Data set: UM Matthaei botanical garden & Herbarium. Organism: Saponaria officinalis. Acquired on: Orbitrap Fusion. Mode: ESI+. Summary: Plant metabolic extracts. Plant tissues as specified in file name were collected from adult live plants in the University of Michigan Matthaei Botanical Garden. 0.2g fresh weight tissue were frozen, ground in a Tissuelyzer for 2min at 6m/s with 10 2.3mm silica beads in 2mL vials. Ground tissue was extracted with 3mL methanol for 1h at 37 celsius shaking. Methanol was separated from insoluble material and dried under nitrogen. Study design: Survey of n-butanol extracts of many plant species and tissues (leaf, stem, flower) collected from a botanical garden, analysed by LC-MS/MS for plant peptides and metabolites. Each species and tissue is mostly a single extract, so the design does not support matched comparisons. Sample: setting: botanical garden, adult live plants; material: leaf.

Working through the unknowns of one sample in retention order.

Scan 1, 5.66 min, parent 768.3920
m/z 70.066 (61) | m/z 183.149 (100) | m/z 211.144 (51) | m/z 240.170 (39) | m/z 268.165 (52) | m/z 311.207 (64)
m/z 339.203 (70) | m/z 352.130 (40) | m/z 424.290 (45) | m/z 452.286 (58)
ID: Unknown.

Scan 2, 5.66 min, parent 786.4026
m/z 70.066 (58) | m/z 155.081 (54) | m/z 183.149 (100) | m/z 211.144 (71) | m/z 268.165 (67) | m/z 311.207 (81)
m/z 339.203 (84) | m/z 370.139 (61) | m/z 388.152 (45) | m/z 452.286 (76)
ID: Small ions: 155.081 C7H11N2O2+.

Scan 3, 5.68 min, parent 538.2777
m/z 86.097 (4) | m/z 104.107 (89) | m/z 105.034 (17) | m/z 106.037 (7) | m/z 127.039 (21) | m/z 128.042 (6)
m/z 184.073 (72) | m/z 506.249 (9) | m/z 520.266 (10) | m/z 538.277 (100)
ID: Small ions: 104.107 C5H14NO+. Commonly read as 104.107 (choline), though other structures fit.

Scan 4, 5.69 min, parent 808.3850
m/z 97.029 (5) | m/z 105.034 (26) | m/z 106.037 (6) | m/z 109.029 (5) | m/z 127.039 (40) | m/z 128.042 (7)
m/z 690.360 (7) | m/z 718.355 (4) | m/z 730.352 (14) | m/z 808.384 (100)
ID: Small ions: 109.029 C6H5O2+, 97.029 C5H5O2+.

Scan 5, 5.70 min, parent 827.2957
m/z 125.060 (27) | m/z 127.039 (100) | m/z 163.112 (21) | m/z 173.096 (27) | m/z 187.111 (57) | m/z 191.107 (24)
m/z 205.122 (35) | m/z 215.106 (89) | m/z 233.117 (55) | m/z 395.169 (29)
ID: Ion formula probably C38H51O20+. Another ion of the same compound would help confirm this.
Peak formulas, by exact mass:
- 125.060 C7H9O2+
- 163.112 C11H15O+
- 173.096 C12H13O+
- 187.111 C13H15O+
- 191.107 C12H15O2+
- 205.122 C13H17O2+
- 215.106 C14H15O2+
- 233.117 C14H17O3+

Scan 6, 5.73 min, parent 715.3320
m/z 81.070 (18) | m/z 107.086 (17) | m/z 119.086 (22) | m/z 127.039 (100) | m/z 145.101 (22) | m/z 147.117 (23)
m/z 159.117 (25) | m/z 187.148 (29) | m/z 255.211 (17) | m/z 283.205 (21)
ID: Ranked ion formulas (unconfirmed): C38H51O13+ (score 0.60, explains 91%). Top candidate: [M+H]+ of C38H50O13. Assuming C38H51O13+: assigned ions: 283.205 C20H27O+, 255.211 C19H27+, 187.148 C14H19+, 159.117 C12H15+, 147.117 C11H15+, 145.101 C11H13+, 119.086 C9H11+, 107.086 C8H11+, 81.070 C6H9+.

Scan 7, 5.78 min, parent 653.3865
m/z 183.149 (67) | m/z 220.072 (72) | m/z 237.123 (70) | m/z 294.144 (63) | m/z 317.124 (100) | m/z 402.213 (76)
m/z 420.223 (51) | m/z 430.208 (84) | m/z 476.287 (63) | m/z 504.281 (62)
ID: Ion formula probably C31H53N6O9+.
Peak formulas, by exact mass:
- 183.149 C10H19N2O+
- 220.072 C10H10N3O3+
- 237.123 C12H17N2O3+
- 294.144 C14H20N3O4+
- 430.208 C20H32NO9+
- 504.281 C25H38N5O6+

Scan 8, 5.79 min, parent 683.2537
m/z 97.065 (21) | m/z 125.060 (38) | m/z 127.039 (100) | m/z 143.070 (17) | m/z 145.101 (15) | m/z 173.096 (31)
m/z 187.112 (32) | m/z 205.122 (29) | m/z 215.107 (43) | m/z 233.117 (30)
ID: Ion formula probably C32H43O16+.
Peak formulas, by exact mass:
- 97.065 C6H9O+
- 125.060 C7H9O2+
- 143.070 C7H11O3+
- 145.101 C11H13+
- 173.096 C12H13O+
- 187.112 C13H15O+
- 205.122 C13H17O2+
- 215.107 C14H15O2+
- 233.117 C14H17O3+

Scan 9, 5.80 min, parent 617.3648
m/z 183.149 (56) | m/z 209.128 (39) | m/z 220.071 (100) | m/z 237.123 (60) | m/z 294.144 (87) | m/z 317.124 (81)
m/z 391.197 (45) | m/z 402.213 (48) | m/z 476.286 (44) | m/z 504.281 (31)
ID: C31H49N6O7+; most likely C31H48N6O7 as [M+H]+. No structure assigned. Likely class: Carboxylic acids and derivatives.
Peak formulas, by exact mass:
- 183.149 C10H19N2O+
- 209.128 C11H17N2O2+
- 220.071 C10H10N3O3+
- 237.123 C12H17N2O3+
- 294.144 C14H20N3O4+
- 317.124 C15H17N4O4+
- 391.197 C19H27N4O5+
- 402.213 C20H28N5O4+
- 476.286 C24H38N5O5+
- 504.281 C25H38N5O6+

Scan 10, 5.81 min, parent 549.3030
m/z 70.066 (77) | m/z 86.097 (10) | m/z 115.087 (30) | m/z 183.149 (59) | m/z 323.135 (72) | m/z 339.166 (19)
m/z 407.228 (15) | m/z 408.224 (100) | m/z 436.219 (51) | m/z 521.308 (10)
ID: Small ions: 115.087 C5H11N2O+, 86.097 C5H12N+.

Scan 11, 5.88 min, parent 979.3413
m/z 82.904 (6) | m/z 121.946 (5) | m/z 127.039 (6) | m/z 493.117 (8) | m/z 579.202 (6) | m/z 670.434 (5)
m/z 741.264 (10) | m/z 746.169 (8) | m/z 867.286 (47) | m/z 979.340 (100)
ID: No annotation.

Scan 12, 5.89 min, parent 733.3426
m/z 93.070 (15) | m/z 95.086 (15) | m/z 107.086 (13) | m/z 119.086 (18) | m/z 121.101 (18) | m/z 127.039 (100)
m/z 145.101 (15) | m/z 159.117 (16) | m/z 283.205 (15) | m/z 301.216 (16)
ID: Ion formula probably C38H53O14+.
Peak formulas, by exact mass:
- 93.070 C7H9+
- 95.086 C7H11+
- 107.086 C8H11+
- 119.086 C9H11+
- 121.101 C9H13+
- 145.101 C11H13+
- 159.117 C12H15+
- 283.205 C20H27O+
- 301.216 C20H29O2+

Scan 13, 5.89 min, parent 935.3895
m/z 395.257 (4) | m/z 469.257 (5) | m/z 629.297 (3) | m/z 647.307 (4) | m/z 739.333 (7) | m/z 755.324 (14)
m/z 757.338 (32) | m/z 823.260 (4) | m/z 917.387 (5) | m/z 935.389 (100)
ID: Ion formula probably C44H64NaO20+. Another ion of the same compound would help confirm this.
Peak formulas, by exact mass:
- 395.257 C24H36NaO3+
- 647.307 C34H47O12+
- 739.333 C38H52NaO13+
- 755.324 C38H52NaO14+
- 757.338 C38H54NaO14+
- 935.389 precursor

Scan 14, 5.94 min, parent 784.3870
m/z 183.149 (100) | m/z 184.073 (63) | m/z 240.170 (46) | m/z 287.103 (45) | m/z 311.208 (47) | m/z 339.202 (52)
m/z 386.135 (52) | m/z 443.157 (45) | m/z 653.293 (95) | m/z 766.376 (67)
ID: Losses from the precursor: H2O to 766.376.

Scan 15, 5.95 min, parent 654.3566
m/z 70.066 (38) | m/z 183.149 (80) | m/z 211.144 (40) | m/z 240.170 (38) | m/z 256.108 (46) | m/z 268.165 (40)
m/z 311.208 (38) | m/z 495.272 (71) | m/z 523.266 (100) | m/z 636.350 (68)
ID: Unknown.

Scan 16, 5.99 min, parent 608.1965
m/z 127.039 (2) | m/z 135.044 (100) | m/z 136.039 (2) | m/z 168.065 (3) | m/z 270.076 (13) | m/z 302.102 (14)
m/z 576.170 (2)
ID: Ion formula probably C28H34NO14+.
Peak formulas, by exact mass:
- 135.044 C8H7O2+
- 270.076 C15H12NO4+
- 302.102 C16H16NO5+

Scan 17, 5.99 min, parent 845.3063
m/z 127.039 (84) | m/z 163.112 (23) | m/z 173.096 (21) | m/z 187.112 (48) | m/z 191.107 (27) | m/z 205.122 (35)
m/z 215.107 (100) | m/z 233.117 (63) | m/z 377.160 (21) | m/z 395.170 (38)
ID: Ion formula probably C38H53O21+.
Peak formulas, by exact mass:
- 163.112 C11H15O+
- 173.096 C12H13O+
- 187.112 C13H15O+
- 191.107 C12H15O2+
- 205.122 C13H17O2+
- 215.107 C14H15O2+
- 233.117 C14H17O3+
- 377.160 C20H25O7+
- 395.170 C20H27O8+

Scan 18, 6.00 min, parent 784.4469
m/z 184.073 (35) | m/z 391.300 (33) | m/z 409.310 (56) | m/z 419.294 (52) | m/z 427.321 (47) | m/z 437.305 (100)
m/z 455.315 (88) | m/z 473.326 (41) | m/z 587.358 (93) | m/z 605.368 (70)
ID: Unknown.

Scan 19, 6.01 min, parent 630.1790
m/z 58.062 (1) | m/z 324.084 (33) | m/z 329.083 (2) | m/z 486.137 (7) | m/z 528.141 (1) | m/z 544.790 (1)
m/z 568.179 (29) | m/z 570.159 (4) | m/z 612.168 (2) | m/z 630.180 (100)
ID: Ion formula probably C28H33NNaO14+. Another ion of the same compound would help confirm this.
Peak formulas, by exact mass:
- 324.084 C16H15NNaO5+
- 486.137 C22H25NNaO10+
- 568.179 C27H31NNaO11+ loss of CH2O3
- 570.159 C26H29NNaO12+ loss of C2H4O2
- 612.168 C28H31NNaO13+ loss of H2O
- 630.180 precursor

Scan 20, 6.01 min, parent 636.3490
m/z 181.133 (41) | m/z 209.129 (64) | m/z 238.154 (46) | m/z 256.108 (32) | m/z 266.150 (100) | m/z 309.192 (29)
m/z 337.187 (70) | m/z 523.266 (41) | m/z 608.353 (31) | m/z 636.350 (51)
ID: Ion formula probably C33H46N7O6+. Another ion of the same compound would help confirm this.
Peak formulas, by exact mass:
- 181.133 C10H17N2O+
- 209.129 C11H17N2O2+
- 238.154 C10H18N6O+•
- 256.108 C14H14N3O2+
- 266.150 C13H20N3O3+
- 309.192 C15H25N4O3+
- 337.187 C16H25N4O4+
- 523.266 C27H35N6O5+
- 636.350 precursor

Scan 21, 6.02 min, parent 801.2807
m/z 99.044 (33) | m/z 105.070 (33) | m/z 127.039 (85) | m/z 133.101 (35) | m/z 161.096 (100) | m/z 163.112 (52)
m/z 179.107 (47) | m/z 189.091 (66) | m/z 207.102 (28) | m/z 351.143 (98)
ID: Small ions: 163.112 C11H15O+, 133.101 C10H13+, 105.070 C8H9+, 99.044 C5H7O2+.

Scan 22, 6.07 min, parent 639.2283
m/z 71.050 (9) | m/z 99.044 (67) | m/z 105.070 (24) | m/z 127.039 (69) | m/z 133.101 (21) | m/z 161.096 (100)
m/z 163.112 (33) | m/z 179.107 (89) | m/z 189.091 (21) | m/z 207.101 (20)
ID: Ion formula probably C30H39O15+.
Peak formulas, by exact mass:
- 71.050 C4H7O+
- 99.044 C5H7O2+
- 105.070 C8H9+
- 133.101 C10H13+
- 161.096 C11H13O+
- 163.112 C11H15O+
- 179.107 C11H15O2+
- 189.091 C12H13O2+
- 207.101 C12H15O3+

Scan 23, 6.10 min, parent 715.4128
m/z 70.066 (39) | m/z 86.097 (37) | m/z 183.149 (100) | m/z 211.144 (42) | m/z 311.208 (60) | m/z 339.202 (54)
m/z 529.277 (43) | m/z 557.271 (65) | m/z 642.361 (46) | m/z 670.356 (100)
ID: Losses from the precursor: C2H7N to 670.356. Small ions: 86.097 C5H12N+. Commonly read as 86.097 (leucine or isoleucine immonium), though other structures fit.

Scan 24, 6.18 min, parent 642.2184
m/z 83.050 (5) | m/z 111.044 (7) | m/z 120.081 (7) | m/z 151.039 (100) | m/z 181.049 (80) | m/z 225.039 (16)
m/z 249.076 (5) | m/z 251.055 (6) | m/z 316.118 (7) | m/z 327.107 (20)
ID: Ranked ion formulas (unconfirmed): C32H36NO13+ (score 0.58, explains 98%). Assuming C32H36NO13+: assigned ions: 327.107 C15H19O8+, 316.118 C17H18NO5+, 251.055 C12H11O6+, 249.076 C13H13O5+, 225.039 C10H9O6+, 181.049 C9H9O4+, 151.039 C8H7O3+, 111.044 C6H7O2+, 83.050 C5H7O+.

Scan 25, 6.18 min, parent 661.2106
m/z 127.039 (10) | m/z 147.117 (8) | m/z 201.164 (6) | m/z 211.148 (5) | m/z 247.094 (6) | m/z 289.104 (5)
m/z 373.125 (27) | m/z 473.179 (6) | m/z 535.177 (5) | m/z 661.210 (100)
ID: Ion formula probably C30H38NaO15+.
Peak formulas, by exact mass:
- 147.117 C11H15+
- 201.164 C15H21+
- 211.148 C16H19+
- 247.094 C12H16NaO4+
- 289.104 C14H18NaO5+
- 535.177 C24H32NaO12+
- 661.210 precursor

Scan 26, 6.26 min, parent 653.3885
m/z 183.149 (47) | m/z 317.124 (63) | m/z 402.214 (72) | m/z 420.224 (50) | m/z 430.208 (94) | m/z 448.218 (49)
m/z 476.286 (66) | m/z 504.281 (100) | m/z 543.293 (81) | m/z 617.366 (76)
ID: Ion formula probably C31H53N6O9+.
Peak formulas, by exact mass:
- 183.149 C10H19N2O+
- 402.214 C20H28N5O4+
- 430.208 C20H32NO9+
- 448.218 C21H30N5O6+
- 504.281 C25H38N5O6+
- 543.293 C29H41N3O7+•
- 617.366 C31H49N6O7+ loss of 2 H2O

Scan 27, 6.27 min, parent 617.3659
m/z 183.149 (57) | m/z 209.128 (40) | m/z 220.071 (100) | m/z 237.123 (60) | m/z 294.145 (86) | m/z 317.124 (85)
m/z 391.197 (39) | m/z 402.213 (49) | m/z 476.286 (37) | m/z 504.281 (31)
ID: C31H49N6O7+; most likely C31H48N6O7 as [M+H]+. No structure assigned. Likely class: Carboxylic acids and derivatives.
Peak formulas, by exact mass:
- 183.149 C10H19N2O+
- 209.128 C11H17N2O2+
- 220.071 C10H10N3O3+
- 237.123 C12H17N2O3+
- 294.145 C14H20N3O4+
- 317.124 C15H17N4O4+
- 391.197 C19H27N4O5+
- 402.213 C20H28N5O4+
- 476.286 C24H38N5O5+
- 504.281 C25H38N5O6+

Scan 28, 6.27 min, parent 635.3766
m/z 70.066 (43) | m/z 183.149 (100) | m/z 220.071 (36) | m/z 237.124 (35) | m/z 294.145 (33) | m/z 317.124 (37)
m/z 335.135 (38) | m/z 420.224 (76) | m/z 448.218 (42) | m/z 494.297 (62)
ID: Ion formula probably C31H51N6O8+.
Peak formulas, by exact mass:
- 70.066 C4H8N+
- 183.149 C10H19N2O+
- 220.071 C10H10N3O3+
- 237.124 C12H17N2O3+
- 294.145 C14H20N3O4+
- 335.135 C15H19N4O5+
- 420.224 C20H30N5O5+
- 448.218 C21H30N5O6+
- 494.297 C24H40N5O6+

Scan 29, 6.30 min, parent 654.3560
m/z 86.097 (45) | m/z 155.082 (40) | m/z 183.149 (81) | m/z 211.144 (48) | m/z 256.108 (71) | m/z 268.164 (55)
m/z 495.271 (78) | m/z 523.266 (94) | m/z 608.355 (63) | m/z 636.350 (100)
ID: Small ions: 155.082 C7H11N2O2+, 86.097 C5H12N+. Commonly read as 86.097 (leucine or isoleucine immonium), though other structures fit.

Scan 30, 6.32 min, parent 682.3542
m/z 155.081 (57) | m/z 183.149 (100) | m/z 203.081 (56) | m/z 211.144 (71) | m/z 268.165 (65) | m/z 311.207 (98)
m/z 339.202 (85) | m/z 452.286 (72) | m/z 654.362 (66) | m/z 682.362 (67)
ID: Small ions: 155.081 C7H11N2O2+. Ranked ion formulas (unconfirmed): C33H52N3O12+ (score 0.40, explains 92%).
